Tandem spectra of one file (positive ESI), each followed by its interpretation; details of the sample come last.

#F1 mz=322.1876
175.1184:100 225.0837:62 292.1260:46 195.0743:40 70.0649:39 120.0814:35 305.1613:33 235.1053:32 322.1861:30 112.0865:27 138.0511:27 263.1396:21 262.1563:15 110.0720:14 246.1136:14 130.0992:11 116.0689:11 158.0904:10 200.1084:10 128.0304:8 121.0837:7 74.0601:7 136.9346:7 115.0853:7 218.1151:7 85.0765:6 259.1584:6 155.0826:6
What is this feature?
[M+H]+ of C15H23N5O3; a weak lead is N=C(N)NCCCC(NC(=O)C(N)Cc1ccccc1)C(=O)O or something close to it. Likely class: Carboxylic acids and derivatives. (p = 0.56). Retention 0.6 min.
Ranked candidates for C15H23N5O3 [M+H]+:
N=C(N)NCCCC(NC(=O)C(N)Cc1ccccc1)C(=O)O 0.19
none of these 0.81
Assigned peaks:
322.1861 = C15H24N5O3+ (precursor)
305.1613 = C15H21N4O3+ (loss of NH3)
263.1396 = C14H19N2O3+ (loss of CH5N3)
262.1563 = C14H20N3O2+ (loss of CH4N2O)
259.1584 = C14H19N4O+ (loss of CH5NO2)
235.1053 = C12H15N2O3+ (loss of C3H9N3)
200.1084 = C13H14NO+
175.1184 = C6H15N4O2+
120.0814 = C8H10N+
112.0865 = C5H10N3+
110.0720 = C5H8N3+
85.0765 = C4H9N2+
74.0601 = C3H8NO+
70.0649 = C4H8N+

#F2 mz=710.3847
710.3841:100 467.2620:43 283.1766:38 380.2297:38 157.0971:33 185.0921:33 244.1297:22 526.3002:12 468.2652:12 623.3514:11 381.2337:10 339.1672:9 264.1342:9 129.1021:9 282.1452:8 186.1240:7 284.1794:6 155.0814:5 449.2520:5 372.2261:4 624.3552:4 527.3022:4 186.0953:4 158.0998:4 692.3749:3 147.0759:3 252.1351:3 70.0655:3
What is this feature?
C31H52N9O10+; most likely C31H51N9O10 as [M+H]+. No structure assigned. (p = 0.87). Retention 0.6 min.
Ranked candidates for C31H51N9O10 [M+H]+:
NCCCCC(NC(=O)CNC(=O)C1CCCN1C(=O)C1CCCN1C(=O)C(N)CO)C(=O)N1CCCC1C(=O)NC(CCC(N)=O)C(=O)O (in silico) 0.19
none of these 0.81
Assigned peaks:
710.3841 = C31H52N9O10+ (precursor)
692.3749 = C31H50N9O9+ (loss of H2O)
623.3514 = C28H47N8O8+ (loss of C3H5NO2)
252.1351 = C12H18N3O3+
186.1240 = C8H16N3O2+
185.0921 = C8H13N2O3+
157.0971 = C7H13N2O2+
147.0759 = C5H11N2O3+
129.1021 = C6H13N2O+
70.0655 = C4H8N+

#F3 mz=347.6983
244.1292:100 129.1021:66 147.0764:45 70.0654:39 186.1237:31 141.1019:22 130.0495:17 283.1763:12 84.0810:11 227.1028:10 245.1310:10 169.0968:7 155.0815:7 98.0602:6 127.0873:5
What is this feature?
Fragments with one fitting formula: 84.0810 C5H10N+, 70.0654 C4H8N+. Retention 0.6 min.

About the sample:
Organism: Homo sapiens
Instrument: maXis
Preparation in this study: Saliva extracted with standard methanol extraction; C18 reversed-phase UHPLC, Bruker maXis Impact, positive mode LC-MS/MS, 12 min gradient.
Extract: methanol
Time: time point 8
Material: saliva
Treatment: after tooth brushing
Project: SEED - Saliva Metabolomics
